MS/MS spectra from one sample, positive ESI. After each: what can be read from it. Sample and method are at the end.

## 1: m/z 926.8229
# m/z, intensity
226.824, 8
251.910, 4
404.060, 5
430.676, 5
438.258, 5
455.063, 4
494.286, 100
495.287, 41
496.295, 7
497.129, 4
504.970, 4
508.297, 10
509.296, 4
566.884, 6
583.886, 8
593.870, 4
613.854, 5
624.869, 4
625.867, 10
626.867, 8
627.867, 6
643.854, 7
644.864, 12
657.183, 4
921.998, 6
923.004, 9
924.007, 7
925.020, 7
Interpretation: Ion formula probably C59H108NO6+. RT = 657 s

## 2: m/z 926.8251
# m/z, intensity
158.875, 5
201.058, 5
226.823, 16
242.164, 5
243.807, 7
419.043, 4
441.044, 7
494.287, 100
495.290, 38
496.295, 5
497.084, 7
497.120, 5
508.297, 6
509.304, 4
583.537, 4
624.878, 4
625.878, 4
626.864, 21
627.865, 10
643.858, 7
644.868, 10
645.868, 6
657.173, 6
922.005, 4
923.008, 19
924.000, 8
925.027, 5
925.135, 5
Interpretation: Ion formula probably C59H108NO6+. This scan alone may not settle the call. RT = 660 s

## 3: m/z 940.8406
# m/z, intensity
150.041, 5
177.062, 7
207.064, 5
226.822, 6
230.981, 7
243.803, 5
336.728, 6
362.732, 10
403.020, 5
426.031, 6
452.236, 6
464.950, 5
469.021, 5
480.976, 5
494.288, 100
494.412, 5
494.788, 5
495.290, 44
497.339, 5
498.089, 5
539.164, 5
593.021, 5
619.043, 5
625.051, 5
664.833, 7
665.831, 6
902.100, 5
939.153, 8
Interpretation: Ion formula probably C60H110NO6+. This scan alone may not settle the call. RT = 677 s

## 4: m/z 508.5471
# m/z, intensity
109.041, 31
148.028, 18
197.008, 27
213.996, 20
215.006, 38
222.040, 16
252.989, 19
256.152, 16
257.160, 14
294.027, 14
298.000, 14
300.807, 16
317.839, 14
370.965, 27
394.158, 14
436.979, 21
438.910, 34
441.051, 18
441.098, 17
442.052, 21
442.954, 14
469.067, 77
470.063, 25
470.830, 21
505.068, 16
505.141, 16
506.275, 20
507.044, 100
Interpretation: Ion formula probably C34H70NO+. This scan alone may not settle the call. RT = 680 s

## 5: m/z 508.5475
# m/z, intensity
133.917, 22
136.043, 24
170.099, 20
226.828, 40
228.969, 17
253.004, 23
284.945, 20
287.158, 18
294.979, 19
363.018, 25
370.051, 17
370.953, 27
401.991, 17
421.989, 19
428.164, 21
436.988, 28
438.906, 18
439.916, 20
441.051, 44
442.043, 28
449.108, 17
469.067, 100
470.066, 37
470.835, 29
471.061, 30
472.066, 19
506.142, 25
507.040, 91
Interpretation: Ion formula probably C34H70NO+. This scan alone may not settle the call. RT = 681 s

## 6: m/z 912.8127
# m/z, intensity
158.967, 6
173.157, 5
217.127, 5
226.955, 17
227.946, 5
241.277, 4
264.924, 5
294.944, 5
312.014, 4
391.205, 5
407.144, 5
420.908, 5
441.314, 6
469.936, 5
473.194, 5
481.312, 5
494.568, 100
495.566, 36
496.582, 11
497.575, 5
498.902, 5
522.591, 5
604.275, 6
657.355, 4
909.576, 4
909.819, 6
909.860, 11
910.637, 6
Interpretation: Ion formula probably C58H106NO6+. This scan alone may not settle the call. RT = 692 s.
Peaks:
- 494.568 = C34H72N+
- 441.314 = C32H41O+

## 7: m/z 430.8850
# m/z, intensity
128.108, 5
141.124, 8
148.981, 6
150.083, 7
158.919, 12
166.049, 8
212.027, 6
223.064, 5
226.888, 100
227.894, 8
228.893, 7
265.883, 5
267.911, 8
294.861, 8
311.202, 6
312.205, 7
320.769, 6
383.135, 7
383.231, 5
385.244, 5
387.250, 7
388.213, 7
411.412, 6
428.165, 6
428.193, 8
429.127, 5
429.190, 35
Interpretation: Reads as inorganic or metal-containing ion. This scan alone may not settle the call. RT = 693 s

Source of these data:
Organism: Cyanobacteria
MS platform: maXis
Preparation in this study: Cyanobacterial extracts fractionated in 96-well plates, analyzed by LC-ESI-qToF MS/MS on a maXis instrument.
Method: LC-ESI-qToF MS/MS, maXis
Data set: Cyanobacteria
Repository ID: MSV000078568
